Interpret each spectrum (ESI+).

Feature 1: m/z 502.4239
- +++, over 50%: 107.0477 [C7H7O+] 107.0856 [C8H11+] 119.0839 [C9H11+] 121.1006 254.1549 [C17H20NO+]
- ++, 10 to 50%: 105.0695 [C8H9+] 149.0984 159.0790 [C11H11O+] 163.1142 229.1238
-> Ion formula probably C32H56NO3+. Confidence 0.56. RT = 884 s

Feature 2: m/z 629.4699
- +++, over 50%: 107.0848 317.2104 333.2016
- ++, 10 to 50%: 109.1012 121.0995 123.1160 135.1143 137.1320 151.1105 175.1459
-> Small ions: 137.1320 C10H17+, 109.1012 C8H13+. No confident formula. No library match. RT = 888 s

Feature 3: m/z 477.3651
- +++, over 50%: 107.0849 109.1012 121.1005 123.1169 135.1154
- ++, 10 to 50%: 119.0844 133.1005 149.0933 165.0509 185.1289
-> Small ions: 123.1169 C9H15+, 109.1012 C8H13+. No confident formula. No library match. RT = 883 s

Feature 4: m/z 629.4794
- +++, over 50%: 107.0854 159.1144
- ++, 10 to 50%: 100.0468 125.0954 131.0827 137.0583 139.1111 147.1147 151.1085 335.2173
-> Small ions: 107.0854 C8H11+. No confident formula. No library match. RT = 886 s

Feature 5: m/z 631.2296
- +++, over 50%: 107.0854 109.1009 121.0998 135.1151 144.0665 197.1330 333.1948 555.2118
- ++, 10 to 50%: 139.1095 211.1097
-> Small ions: 109.1009 C8H13+, 107.0854 C8H11+. No confident formula. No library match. RT = 889 s

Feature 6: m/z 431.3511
- +++, over 50%: 105.0694 [C8H9+] 121.0999
- ++, 10 to 50%: 107.0848 [C8H11+] 112.0458 119.0864 [C9H11+] 122.0218 123.0801 [C8H11O+] 133.0996 135.1161 [C10H15+] 161.1326 [C12H17+]
-> Ion formula probably C28H47O3+. Confidence 0.81. RT = 885 s

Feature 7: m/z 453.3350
- +++, over 50%: 105.0694 [C8H9+] 107.0852 [C8H11+] 109.1013 [C8H13+] 145.1025
- ++, 10 to 50%: 119.0839 149.0214 151.1098 165.1263 [C11H17O+] 171.1158 [C13H15+] 187.1098
-> Ion formula probably C28H46NaO3+. This ion alone may not settle the call. Confidence 0.70. RT = 883 s

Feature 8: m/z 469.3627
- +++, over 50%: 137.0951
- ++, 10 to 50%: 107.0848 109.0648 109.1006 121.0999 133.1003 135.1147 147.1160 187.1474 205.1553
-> Candidate ion formulas, none certain: C26H49N2O5+ (score 0.50, explains 83%). Under C26H49N2O5+: fragment formulas: 205.1553 C9H21N2O3+, 187.1474 C14H19+, 147.1160 C11H15+, 137.0951 C9H13O+, 109.1006 C8H13+, 109.0648 C7H9O+, 107.0848 C8H11+. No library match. RT = 886 s

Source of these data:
Organism: Oldenlandia diffusa
Instrument: 6545 Q-TOF LC/MS
Preparation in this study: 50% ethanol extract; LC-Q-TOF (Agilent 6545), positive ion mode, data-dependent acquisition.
Run details: material: herbal medicine (traditional Chinese medicine) extract; extract: 50% ethanol
Title: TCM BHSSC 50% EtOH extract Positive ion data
